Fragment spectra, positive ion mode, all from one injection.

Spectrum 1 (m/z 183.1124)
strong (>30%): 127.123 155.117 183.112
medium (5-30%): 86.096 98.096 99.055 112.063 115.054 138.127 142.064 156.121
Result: Likely formula C9H14N2O2 ([M+H]+, ion C9H15N2O2+). Retention 211 s.
Peak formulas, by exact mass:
  86.096: C5H12N+ (C4H3NO2 lost)
  98.096: C6H12N+ (C3H3NO2 lost)
  99.055: C4H7N2O+ (C5H8O lost)
  127.123: C7H15N2+ (C2O2 lost)
  155.117: C8H15N2O+ (CO lost)
  183.112: C9H15N2O2+ (precursor)
Possible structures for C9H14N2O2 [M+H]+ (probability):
  Cyclo(dehydroala-Leu), C=C1NC(=O)C(CC(C)C)NC1=O, p=25%
  Brevibactin B, CC=C1NC(=O)C(C(C)C)NC1=O, p=4%
  something else, p=71%

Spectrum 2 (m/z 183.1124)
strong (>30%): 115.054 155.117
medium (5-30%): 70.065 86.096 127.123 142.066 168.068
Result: Likely formula C9H14N2O2 ([M+H]+, ion C9H15N2O2+). Retention 213 s.
Peak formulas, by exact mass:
  70.065: C4H8N+
  86.096: C5H12N+ (C4H3NO2 lost)
  127.123: C7H15N2+ (C2O2 lost)
  155.117: C8H15N2O+ (CO lost)
Possible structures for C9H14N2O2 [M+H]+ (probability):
  Cyclo(dehydroala-Leu), C=C1NC(=O)C(CC(C)C)NC1=O, p=25%
  Brevibactin B, CC=C1NC(=O)C(C(C)C)NC1=O, p=4%
  something else, p=71%

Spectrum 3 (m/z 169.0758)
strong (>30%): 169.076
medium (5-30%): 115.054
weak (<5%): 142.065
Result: [M+H]+ of C11H8N2; best candidate, uncertain: Norharman, c1ccc2c(c1)[nH]c1cnccc12. Class: Indoles and derivatives. Retention 220 s.
Peak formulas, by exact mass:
  115.054: C9H7+ (C2H2N2 lost)
  142.065: C10H8N+ (HCN lost)
  169.076: C11H9N2+ (precursor)
Possible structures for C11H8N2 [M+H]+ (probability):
  Norharman, c1ccc2c(c1)[nH]c1cnccc12, p=54%
  5-Carboline, c1ccc2c(c1)[nH]c1ccncc12, p=4%
  something else, p=42%

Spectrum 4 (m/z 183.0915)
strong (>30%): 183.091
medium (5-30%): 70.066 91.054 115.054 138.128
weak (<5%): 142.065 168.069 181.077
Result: [M+H]+ of C12H10N2, probably Harman, Cc1nccc2c1[nH]c1ccccc12. Class: Harmala alkaloids. Retention 227 s.
Peak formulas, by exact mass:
  91.054: C7H7+ (C5H4N2 lost)
  115.054: C9H7+ (C3H4N2 lost)
  142.065: C10H8N+ (C2H3N lost)
  183.091: C12H11N2+ (precursor)
Possible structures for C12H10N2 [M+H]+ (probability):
  Harman, Cc1nccc2c1[nH]c1ccccc12, p=83%
  something else, p=17%

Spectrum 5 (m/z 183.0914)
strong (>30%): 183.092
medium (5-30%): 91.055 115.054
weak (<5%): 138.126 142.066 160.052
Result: [M+H]+ of C12H10N2, probably Harman, Cc1nccc2c1[nH]c1ccccc12. Retention 228 s.
Peak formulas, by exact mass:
  91.055: C7H7+ (C5H4N2 lost)
  115.054: C9H7+ (C3H4N2 lost)
  142.066: C10H8N+ (C2H3N lost)
  183.092: C12H11N2+ (precursor)
Possible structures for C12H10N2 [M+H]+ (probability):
  Harman, Cc1nccc2c1[nH]c1ccccc12, p=72%
  something else, p=28%

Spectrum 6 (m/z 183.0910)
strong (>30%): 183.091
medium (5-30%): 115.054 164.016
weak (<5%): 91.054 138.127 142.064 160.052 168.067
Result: [M+H]+ of C12H10N2, probably Harman, Cc1nccc2c1[nH]c1ccccc12. Class: Harmala alkaloids. Retention 242 s.
Peak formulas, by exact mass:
  91.054: C7H7+ (C5H4N2 lost)
  115.054: C9H7+ (C3H4N2 lost)
  142.064: C10H8N+ (C2H3N lost)
  183.091: C12H11N2+ (precursor)
Possible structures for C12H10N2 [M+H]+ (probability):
  Harman, Cc1nccc2c1[nH]c1ccccc12, p=88%
  something else, p=12%

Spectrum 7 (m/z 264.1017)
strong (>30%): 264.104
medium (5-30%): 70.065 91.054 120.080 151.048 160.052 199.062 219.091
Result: Best ion formula, uncertain: C17H14NO2+. A better scan would help confirm this. Retention 260 s.

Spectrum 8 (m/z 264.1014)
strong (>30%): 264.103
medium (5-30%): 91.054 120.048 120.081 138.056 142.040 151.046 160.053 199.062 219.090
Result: Best ion formula, uncertain: C17H14NO2+. A better scan would help confirm this. Retention 262 s.

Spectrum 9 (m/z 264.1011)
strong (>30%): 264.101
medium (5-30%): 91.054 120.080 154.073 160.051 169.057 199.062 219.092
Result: Best ion formula, uncertain: C17H14NO2+. A better scan would help confirm this. Retention 263 s.

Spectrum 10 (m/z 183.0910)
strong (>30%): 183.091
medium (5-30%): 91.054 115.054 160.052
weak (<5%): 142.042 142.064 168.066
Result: [M+H]+ of C12H10N2, probably Harman, Cc1nccc2c1[nH]c1ccccc12. Class: Harmala alkaloids. Retention 270 s.
Peak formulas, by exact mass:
  91.054: C7H7+ (C5H4N2 lost)
  115.054: C9H7+ (C3H4N2 lost)
  142.064: C10H8N+ (C2H3N lost)
  183.091: C12H11N2+ (precursor)
Possible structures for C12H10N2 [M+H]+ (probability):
  Harman, Cc1nccc2c1[nH]c1ccccc12, p=86%
  something else, p=14%

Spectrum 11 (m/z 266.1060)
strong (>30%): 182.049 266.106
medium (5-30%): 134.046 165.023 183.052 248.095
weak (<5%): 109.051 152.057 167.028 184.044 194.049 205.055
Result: [M+H]+ of C11H15N5OS, probably CSc1nc(NCC=C(C)CO)c2[nH]cnc2n1. Class: Imidazopyrimidines. Retention 292 s.
Peak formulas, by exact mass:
  134.046: C5H4N5+
  165.023: C6H5N4S+ (piece *c1nc(SC)nc2nc[nH]c12)
  182.049: C6H8N5S+ (piece *Nc1nc(SC)nc2nc[nH]c12)
  248.095: C11H14N5S+ (H2O lost)
  266.106: C11H16N5OS+ (precursor)
Possible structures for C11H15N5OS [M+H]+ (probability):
  CSc1nc(NCC=C(C)CO)c2[nH]cnc2n1, p=73%
  something else, p=27%

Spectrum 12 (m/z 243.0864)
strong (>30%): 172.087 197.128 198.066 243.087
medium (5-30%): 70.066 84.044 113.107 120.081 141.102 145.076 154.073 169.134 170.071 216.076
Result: Best structure, with high confidence: lumichrome, Cc1cc2nc3[nH]c(=O)[nH]c(=O)c3nc2cc1C (C12H10N4O2, [M+H]+). Class: Pteridines and derivatives. Retention 310 s.
Peak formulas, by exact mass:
  84.044: C4H6NO+
  145.076: C9H9N2+ (C3H2N2O2 lost)
  170.071: C10H8N3+ (C2H3NO2 lost)
  172.087: C10H10N3+ (C2HNO2 lost)
  198.066: C11H8N3O+ (CH3NO lost)
  216.076: C11H10N3O2+ (HCN lost)
  243.087: C12H11N4O2+ (precursor)
Possible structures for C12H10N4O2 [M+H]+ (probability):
  lumichrome, Cc1cc2nc3[nH]c(=O)[nH]c(=O)c3nc2cc1C, p=96%
  something else, p=4%

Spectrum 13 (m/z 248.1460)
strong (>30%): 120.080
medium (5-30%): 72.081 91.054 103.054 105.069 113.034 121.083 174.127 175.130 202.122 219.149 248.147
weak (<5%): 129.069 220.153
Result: Small ions: 120.080 C8H10N+, 103.054 C8H7+, 91.054 C7H7+, 72.081 C4H10N+. Ranked ion formulas (unconfirmed): C15H22NS+ (score 0.40, explains 62%). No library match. Retention 325 s.

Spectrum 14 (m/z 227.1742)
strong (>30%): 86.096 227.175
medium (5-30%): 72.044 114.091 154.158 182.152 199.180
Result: Tentatively Cyclo(L-leucyl-leucyl), CC(C)CC1NC(=O)C(CC(C)C)NC1=O or a related isomer (C12H22N2O2, [M+H]+). Class: Carboxylic acids and derivatives. Retention 334 s.
Peak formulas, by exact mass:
  72.044: C3H6NO+
  86.096: C5H12N+
  114.091: C6H12NO+
  154.158: C10H20N+ (C2H3NO2 lost)
  182.152: C11H20NO+ (CH3NO lost)
  199.180: C11H23N2O+ (CO lost)
  227.175: C12H23N2O2+ (precursor)
Possible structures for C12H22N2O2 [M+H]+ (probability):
  Cyclo(L-leucyl-leucyl), CC(C)CC1NC(=O)C(CC(C)C)NC1=O, p=51%
  Cyclo-(Leu-Ile), CCC(C)C1N=C(O)C(CC(C)C)N=C1O, p=4%
  something else, p=45%

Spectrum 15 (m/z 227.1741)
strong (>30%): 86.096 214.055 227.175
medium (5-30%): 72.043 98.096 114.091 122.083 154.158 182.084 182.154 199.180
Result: Tentatively Cyclo(L-leucyl-leucyl), CC(C)CC1NC(=O)C(CC(C)C)NC1=O or a related isomer (C12H22N2O2, [M+H]+). Class: Carboxylic acids and derivatives. Retention 359 s.
Peak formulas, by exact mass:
  72.043: C3H6NO+
  86.096: C5H12N+
  98.096: C6H12N+
  114.091: C6H12NO+
  154.158: C10H20N+ (C2H3NO2 lost)
  182.154: C11H20NO+ (CH3NO lost)
  199.180: C11H23N2O+ (CO lost)
  227.175: C12H23N2O2+ (precursor)
Possible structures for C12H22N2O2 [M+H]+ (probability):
  Cyclo(L-leucyl-leucyl), CC(C)CC1NC(=O)C(CC(C)C)NC1=O, p=68%
  Cyclo-(Leu-Ile), CCC(C)C1N=C(O)C(CC(C)C)N=C1O, p=4%
  something else, p=28%

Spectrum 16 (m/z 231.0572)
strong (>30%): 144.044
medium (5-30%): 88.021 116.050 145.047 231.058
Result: [M+H]+ of C12H10N2OS; best candidate, uncertain: 3-(4,5-dihydro-1,3-thiazole-2-carbonyl)-1H-indole, O=C(C1=NCCS1)c1c[nH]c2ccccc12. Class: Indoles and derivatives. Retention 455 s.
Peak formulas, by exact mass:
  88.021: C3H6NS+
  116.050: C8H6N+
  144.044: C9H6NO+ (C3H5NS lost)
  231.058: C12H11N2OS+ (precursor)
Possible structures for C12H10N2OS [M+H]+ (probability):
  3-(4,5-dihydro-1,3-thiazole-2-carbonyl)-1H-indole, O=C(C1=NCCS1)c1c[nH]c2ccccc12, p=56%
  something else, p=44%

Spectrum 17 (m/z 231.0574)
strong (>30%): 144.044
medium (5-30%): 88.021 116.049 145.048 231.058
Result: [M+H]+ of C12H10N2OS; best candidate, uncertain: 3-(4,5-dihydro-1,3-thiazole-2-carbonyl)-1H-indole, O=C(C1=NCCS1)c1c[nH]c2ccccc12. Class: Indoles and derivatives. Retention 457 s.
Peak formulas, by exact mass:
  88.021: C3H6NS+
  116.049: C8H6N+
  144.044: C9H6NO+ (C3H5NS lost)
  231.058: C12H11N2OS+ (precursor)
Possible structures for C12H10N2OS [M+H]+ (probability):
  3-(4,5-dihydro-1,3-thiazole-2-carbonyl)-1H-indole, O=C(C1=NCCS1)c1c[nH]c2ccccc12, p=56%
  something else, p=44%

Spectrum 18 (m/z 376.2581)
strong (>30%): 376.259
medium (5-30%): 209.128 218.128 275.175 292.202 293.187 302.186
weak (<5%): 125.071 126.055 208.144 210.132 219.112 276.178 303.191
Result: [M+H]+ of C21H33N3O3, probably CC(C)(C)C(=O)Nc1cc(NC(=O)C(C)(C)C)cc(NC(=O)C(C)(C)C)c1. Class: Benzene and substituted derivatives. Retention 569 s.
Peak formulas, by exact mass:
  125.071: C6H9N2O+
  126.055: C6H8NO2+
  208.144: C11H18N3O+
  209.128: C11H17N2O2+
  218.128: C12H16N3O+
  219.112: C12H15N2O2+
  275.175: C16H23N2O2+ (piece *c1cc(NC(=O)C(C)(C)C)cc(NC(=O)C(C)(C)C)c1)
  292.202: C16H26N3O2+ (piece *Nc1cc(NC(=O)C(C)(C)C)cc(NC(=O)C(C)(C)C)c1)
  293.187: C16H25N2O3+ (C5H9N lost)
  302.186: C17H24N3O2+ (C4H10O lost)
  376.259: C21H34N3O3+ (precursor)
Possible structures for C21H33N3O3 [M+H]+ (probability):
  CC(C)(C)C(=O)Nc1cc(NC(=O)C(C)(C)C)cc(NC(=O)C(C)(C)C)c1, p=71%
  something else, p=29%

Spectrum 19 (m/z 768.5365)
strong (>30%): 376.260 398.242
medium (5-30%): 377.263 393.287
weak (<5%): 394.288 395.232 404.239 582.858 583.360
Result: [2M+NH4]+ of C21H33N3O3; best candidate, uncertain: CC(C)(C)C(=O)Nc1cc(NC(=O)C(C)(C)C)cc(NC(=O)C(C)(C)C)c1. This ion alone may not settle the call. Retention 575 s.
Peak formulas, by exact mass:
  376.260: C21H34N3O3+
  395.232: C24H31N2O3+

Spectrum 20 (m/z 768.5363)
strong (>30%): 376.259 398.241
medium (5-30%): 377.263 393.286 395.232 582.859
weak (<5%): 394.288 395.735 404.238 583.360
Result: Likely formula C21H33N3O3 ([2M+NH4]+, ion C42H70N7O6+). This ion alone may not settle the call. Retention 577 s.
Peak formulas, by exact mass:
  376.259: C21H34N3O3+
  393.286: C21H37N4O3+
  395.232: C24H31N2O3+

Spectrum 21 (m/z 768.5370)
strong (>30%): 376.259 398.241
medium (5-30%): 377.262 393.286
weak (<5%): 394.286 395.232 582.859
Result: [2M+NH4]+ of C21H33N3O3; best candidate, uncertain: CC(C)(C)C(=O)Nc1cc(NC(=O)C(C)(C)C)cc(NC(=O)C(C)(C)C)c1. This ion alone may not settle the call. Retention 579 s.
Peak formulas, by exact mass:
  376.259: C21H34N3O3+
  393.286: C21H37N4O3+

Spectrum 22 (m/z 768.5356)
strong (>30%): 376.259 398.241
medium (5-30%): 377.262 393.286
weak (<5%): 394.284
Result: [2M+NH4]+ of C21H33N3O3; best candidate, uncertain: CC(C)(C)C(=O)Nc1cc(NC(=O)C(C)(C)C)cc(NC(=O)C(C)(C)C)c1. Class: Benzene and substituted derivatives. This ion alone may not settle the call. Retention 580 s.
Peak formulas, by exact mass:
  376.259: C21H34N3O3+

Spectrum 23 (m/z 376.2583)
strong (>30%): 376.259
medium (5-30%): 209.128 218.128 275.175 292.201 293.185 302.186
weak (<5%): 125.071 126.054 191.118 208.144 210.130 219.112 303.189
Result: [M+H]+ of C21H33N3O3, probably CC(C)(C)C(=O)Nc1cc(NC(=O)C(C)(C)C)cc(NC(=O)C(C)(C)C)c1. Class: Benzene and substituted derivatives. Retention 583 s.
Peak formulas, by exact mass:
  125.071: C6H9N2O+
  126.054: C6H8NO2+
  191.118: C11H15N2O+
  208.144: C11H18N3O+
  209.128: C11H17N2O2+
  218.128: C12H16N3O+
  219.112: C12H15N2O2+
  275.175: C16H23N2O2+ (piece *c1cc(NC(=O)C(C)(C)C)cc(NC(=O)C(C)(C)C)c1)
  292.201: C16H26N3O2+ (piece *Nc1cc(NC(=O)C(C)(C)C)cc(NC(=O)C(C)(C)C)c1)
  293.185: C16H25N2O3+ (C5H9N lost)
  302.186: C17H24N3O2+ (C4H10O lost)
  376.259: C21H34N3O3+ (precursor)
Possible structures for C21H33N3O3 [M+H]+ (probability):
  CC(C)(C)C(=O)Nc1cc(NC(=O)C(C)(C)C)cc(NC(=O)C(C)(C)C)c1, p=71%
  something else, p=29%

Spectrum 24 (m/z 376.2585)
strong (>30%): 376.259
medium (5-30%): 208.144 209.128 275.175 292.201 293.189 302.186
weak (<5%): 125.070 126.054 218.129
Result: [M+H]+ of C21H33N3O3, probably CC(C)(C)C(=O)Nc1cc(NC(=O)C(C)(C)C)cc(NC(=O)C(C)(C)C)c1. Class: Benzene and substituted derivatives. Retention 585 s.
Peak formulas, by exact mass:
  125.070: C6H9N2O+
  126.054: C6H8NO2+
  208.144: C11H18N3O+
  209.128: C11H17N2O2+
  218.129: C12H16N3O+
  275.175: C16H23N2O2+ (piece *c1cc(NC(=O)C(C)(C)C)cc(NC(=O)C(C)(C)C)c1)
  292.201: C16H26N3O2+ (piece *Nc1cc(NC(=O)C(C)(C)C)cc(NC(=O)C(C)(C)C)c1)
  302.186: C17H24N3O2+ (C4H10O lost)
  376.259: C21H34N3O3+ (precursor)
Possible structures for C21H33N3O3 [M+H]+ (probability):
  CC(C)(C)C(=O)Nc1cc(NC(=O)C(C)(C)C)cc(NC(=O)C(C)(C)C)c1, p=70%
  something else, p=30%

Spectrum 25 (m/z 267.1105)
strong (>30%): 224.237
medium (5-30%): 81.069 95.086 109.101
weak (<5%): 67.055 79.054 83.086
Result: Small ions: 109.101 C8H13+, 95.086 C7H11+. No confident formula. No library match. Retention 593 s.

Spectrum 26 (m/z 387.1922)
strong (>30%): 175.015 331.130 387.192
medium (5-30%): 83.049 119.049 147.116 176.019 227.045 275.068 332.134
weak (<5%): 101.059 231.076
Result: Best ion formula, uncertain: C19H32O6P+. Retention 600 s.
Peak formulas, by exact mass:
  83.049: C5H7O+
  101.059: C5H9O2+
  119.049: C8H7O+
  147.116: C11H15+
  175.015: C6H8O4P+
  227.045: C10H12O4P+
  231.076: C10H16O4P+
  275.068: C11H16O6P+
  331.130: C15H24O6P+ (C4H8 lost)
  387.192: C19H32O6P+ (precursor)
Possible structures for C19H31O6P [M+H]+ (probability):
  CC(C)(C)c1ccc(OP2(=O)OCC(CO)(CO)CO2)c(C(C)(C)C)c1 (in silico), p=18%
  something else, p=82%

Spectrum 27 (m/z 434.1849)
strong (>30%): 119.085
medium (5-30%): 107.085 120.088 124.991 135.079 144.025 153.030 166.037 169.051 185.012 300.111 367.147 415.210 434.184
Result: Small ions: 119.085 C9H11+, 107.085 C8H11+. No confident formula. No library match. Retention 614 s.

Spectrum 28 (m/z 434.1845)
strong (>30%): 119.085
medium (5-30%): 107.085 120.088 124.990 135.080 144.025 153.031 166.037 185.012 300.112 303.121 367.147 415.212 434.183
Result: Small ions: 119.085 C9H11+, 107.085 C8H11+. No confident formula. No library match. Retention 616 s.

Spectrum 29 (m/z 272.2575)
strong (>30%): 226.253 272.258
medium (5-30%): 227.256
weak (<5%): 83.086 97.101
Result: Tentatively 2-aminohexadecanoic acid, CCCCCCCCCCCCCCC(N)C(=O)O or a related isomer (C16H33NO2, [M+H]+). Class: Carboxylic acids and derivatives. Retention 634 s.
Peak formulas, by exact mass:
  83.086: C6H11+
  226.253: C15H32N+ (CH2O2 lost)
  272.258: C16H34NO2+ (precursor)
Possible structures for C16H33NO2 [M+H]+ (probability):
  2-aminohexadecanoic acid, CCCCCCCCCCCCCCC(N)C(=O)O, p=53%
  something else, p=47%

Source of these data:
Source: Burkholderia
Acquired on: impact
Extract: ethyl acetate
Time: 48 h
Medium: LB
Strain: Burkholderia thailandensis E264
Dataset: Burkholderia trimethoprim LB
Repository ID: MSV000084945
